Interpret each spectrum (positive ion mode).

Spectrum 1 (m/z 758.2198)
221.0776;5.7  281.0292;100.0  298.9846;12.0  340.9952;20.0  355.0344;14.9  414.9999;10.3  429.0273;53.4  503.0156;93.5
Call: Likely siloxane background ion. A better scan would help confirm this. (p = 0.93). Retention 22.4 min.

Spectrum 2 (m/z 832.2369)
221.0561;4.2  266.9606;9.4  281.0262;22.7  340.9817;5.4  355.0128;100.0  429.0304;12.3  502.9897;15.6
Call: Likely siloxane background ion. A better scan would help confirm this. (p = 0.93). Retention 23.2 min.

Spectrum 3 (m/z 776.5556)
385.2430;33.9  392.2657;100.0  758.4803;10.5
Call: Best ion formula, uncertain: C45H79NO7P+. A better scan would help confirm this. Retention 21.2 min.

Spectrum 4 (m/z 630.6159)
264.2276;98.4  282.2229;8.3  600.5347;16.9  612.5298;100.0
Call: The ion is C42H80NO2+. A better scan would help confirm this. Much of the strong signal is not assigned to this ion. Retention 24.2 min.

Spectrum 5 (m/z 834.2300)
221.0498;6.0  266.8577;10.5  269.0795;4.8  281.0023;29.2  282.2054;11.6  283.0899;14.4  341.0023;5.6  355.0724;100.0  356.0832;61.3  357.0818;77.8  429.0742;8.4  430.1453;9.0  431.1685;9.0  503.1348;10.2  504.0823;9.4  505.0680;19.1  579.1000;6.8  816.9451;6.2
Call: Likely siloxane background ion. A better scan would help confirm this. (p = 0.92). Retention 23.4 min.

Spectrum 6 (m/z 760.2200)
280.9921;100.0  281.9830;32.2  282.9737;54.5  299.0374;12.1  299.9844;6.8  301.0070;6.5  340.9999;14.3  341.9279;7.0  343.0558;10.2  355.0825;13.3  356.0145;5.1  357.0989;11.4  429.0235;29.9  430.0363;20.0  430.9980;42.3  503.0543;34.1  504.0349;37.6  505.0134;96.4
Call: Likely siloxane background ion. A better scan would help confirm this. (p = 0.93). Retention 22.6 min.

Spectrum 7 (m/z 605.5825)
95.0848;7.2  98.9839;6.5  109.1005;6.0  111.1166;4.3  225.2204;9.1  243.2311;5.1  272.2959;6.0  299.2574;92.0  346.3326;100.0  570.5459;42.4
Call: Precursor loses H2O + NH3 to 570.5459. Small ions: 109.1005 C8H13+, 95.0848 C7H11+. Retention 22.4 min.

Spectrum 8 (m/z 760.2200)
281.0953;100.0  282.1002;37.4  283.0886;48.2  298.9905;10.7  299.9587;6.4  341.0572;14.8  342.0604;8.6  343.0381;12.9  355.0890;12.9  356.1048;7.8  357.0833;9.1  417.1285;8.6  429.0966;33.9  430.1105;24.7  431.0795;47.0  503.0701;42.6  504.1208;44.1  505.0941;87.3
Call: Likely siloxane background ion. A better scan would help confirm this. (p = 0.93). Retention 22.4 min.

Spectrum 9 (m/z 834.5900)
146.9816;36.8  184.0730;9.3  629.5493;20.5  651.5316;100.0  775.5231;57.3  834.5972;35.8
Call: Best ion formula, uncertain: C46H86NNaO8P+. (p = 0.59). Retention 21.2 min.
Peak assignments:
834.5972 C46H86NNaO8P+ precursor
775.5231 C43H77NaO8P+ (loss of C3H9N)
146.9816 C2H5NaO4P+

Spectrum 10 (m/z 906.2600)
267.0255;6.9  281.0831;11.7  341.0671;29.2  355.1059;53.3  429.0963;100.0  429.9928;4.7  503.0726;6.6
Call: Likely siloxane background ion. A better scan would help confirm this. (p = 0.92). Retention 23.8 min.

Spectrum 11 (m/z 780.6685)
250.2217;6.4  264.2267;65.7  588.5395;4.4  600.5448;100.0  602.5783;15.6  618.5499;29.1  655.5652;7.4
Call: C47H90NO7+; most likely C47H91NO8 as [M+H-H2O]+. No structure assigned. A better scan would help confirm this. (p = 0.92). Retention 23.8 min.
Peak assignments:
602.5783 C44H74+•
600.5448 C40H72O3+•

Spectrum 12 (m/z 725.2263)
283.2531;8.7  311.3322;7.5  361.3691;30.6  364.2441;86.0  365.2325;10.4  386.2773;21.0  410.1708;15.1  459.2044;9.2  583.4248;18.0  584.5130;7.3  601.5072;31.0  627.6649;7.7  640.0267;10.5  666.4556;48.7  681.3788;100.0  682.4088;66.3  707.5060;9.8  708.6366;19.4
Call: Best ion formula, uncertain: C33H41O18+. Much of the strong signal is not assigned to this ion. Retention 21.4 min.

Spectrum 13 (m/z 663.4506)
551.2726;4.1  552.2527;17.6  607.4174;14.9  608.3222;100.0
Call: The ion is C42H64O4P+. A better scan would help confirm this. Much of the strong signal is not assigned to this ion. Retention 20.9 min.

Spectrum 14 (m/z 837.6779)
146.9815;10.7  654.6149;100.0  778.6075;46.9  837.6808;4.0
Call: Likely the lipid SM 42:1;O2 (C47H95N2O6P, [M+Na]+). (p = 0.83). Retention 24.1 min.
Peak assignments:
837.6808 C47H95N2NaO6P+ precursor
778.6075 C44H86NNaO6P+ (loss of C3H9N)
146.9815 C2H5NaO4P+

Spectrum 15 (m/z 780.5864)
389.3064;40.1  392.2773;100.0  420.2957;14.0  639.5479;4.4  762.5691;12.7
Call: The ion is C45H83NO7P+. Likely class: Glycerophospholipids. A better scan would help confirm this. (p = 0.96). Retention 22.6 min.
Peak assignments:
639.5479 C39H76O4P+ (loss of C6H7NO3)
392.2773 C23H38NO4+

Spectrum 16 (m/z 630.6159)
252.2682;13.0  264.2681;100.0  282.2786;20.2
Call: Tentatively the lipid Cer 42:2;O2 (C42H81NO3, [M+H-H2O]+). (p = 0.67). Retention 24.2 min.
Peak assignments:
282.2786 C18H36NO+
264.2681 C18H34N+
252.2682 C17H34N+

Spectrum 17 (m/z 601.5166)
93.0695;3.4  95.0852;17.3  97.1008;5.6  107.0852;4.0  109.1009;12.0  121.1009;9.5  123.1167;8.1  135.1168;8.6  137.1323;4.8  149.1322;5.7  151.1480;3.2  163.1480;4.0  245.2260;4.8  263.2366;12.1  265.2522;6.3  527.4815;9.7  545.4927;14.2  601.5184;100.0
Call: Best ion formula, uncertain: C39H69O4+. (p = 0.85). Retention 22.2 min.
Peak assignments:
601.5184 C39H69O4+ precursor
545.4927 C36H65O3+ (loss of C3H4O)
527.4815 C36H63O2+ (loss of C3H6O2)
265.2522 C18H33O+
263.2366 C18H31O+
245.2260 C18H29+
163.1480 C12H19+
151.1480 C11H19+
149.1322 C11H17+
137.1323 C10H17+
135.1168 C10H15+
123.1167 C9H15+
121.1009 C9H13+
109.1009 C8H13+
107.0852 C8H11+
97.1008 C7H13+
95.0852 C7H11+
93.0695 C7H9+

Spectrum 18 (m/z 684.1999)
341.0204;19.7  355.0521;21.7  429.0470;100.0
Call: Likely siloxane background ion. A better scan would help confirm this. (p = 0.93). Retention 21.3 min.

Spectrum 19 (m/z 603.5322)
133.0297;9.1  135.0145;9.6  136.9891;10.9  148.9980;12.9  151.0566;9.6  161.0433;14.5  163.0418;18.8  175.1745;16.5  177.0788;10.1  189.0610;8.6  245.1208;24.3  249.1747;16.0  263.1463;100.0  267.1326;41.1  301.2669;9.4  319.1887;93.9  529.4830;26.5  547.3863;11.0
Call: Best ion formula, uncertain: C39H71O4+. A better scan would help confirm this. Retention 21.0 min.

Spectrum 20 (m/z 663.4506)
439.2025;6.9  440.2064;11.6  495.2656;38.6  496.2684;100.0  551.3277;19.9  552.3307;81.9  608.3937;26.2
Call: [M+H]+ of C42H63O4P, probably Tris(2,4-di-tert-butylphenyl)phosphate, CC(C)(C)c1ccc(OP(=O)(Oc2ccc(C(C)(C)C)cc2C(C)(C)C)Oc2ccc(C(C)(C)C)cc2C(C)(C)C)c(C(C)(C)C)c1. Much of the strong signal is not assigned to this ion. Retention 20.9 min.

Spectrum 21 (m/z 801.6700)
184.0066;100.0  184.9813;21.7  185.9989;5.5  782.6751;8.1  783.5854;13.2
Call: Tentatively the lipid SM 41:2;O2 (C46H91N2O6P, [M+H]+). What was isolated is the M+2 isotope of that ion. (p = 0.53). Retention 22.4 min.

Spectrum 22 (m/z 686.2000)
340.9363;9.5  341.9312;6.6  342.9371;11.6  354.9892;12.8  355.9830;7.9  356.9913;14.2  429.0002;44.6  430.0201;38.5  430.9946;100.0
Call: Likely siloxane background ion. A better scan would help confirm this. (p = 0.93). Retention 21.3 min.

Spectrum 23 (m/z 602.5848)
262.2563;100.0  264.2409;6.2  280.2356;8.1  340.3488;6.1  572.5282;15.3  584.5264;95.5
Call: The ion is C40H76NO2+. A better scan would help confirm this. Much of the strong signal is not assigned to this ion. Retention 23.5 min.

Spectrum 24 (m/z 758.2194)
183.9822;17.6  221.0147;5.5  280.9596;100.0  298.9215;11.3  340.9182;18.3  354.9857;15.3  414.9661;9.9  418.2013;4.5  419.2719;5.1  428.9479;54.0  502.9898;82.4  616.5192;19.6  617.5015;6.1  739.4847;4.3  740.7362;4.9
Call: Likely siloxane background ion. A better scan would help confirm this. (p = 0.93). Retention 22.7 min.

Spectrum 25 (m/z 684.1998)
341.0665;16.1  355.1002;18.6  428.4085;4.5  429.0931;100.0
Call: Likely siloxane background ion. A better scan would help confirm this. (p = 0.93). Retention 21.4 min.

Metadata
Sample origin: Homo sapiens
MS platform: LTQ Velos ETD
Study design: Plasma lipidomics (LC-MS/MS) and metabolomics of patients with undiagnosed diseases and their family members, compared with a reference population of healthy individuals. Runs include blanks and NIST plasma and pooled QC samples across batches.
Method: LC-MS/MS lipidomics, positive mode
Clinical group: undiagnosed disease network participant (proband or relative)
Material: blood plasma
Project: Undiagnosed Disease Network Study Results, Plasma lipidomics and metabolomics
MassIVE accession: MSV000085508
